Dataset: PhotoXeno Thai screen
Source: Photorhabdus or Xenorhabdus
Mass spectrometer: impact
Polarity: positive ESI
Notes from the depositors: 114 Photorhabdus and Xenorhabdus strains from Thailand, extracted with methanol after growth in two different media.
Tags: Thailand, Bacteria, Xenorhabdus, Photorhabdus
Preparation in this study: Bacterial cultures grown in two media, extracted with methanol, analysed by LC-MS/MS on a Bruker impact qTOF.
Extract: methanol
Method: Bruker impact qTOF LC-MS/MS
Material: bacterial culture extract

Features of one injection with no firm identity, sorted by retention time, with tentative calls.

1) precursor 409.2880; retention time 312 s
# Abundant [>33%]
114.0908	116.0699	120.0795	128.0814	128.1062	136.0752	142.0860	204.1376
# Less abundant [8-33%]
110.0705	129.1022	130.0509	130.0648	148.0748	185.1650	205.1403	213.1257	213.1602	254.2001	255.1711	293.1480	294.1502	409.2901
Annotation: Fragments with one fitting formula: 116.0699 C5H10NO2+.

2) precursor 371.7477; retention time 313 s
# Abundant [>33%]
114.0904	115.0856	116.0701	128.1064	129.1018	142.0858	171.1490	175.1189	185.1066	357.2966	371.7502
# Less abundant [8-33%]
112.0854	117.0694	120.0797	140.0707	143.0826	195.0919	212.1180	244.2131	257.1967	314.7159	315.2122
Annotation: Fragments with one fitting formula: 116.0701 C5H10NO2+, 115.0856 C5H11N2O+.

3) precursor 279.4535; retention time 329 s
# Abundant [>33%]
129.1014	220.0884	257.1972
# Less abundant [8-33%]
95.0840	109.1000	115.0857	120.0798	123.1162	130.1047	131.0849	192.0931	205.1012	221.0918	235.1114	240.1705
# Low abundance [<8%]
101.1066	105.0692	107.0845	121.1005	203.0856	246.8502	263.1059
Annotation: Unassigned.
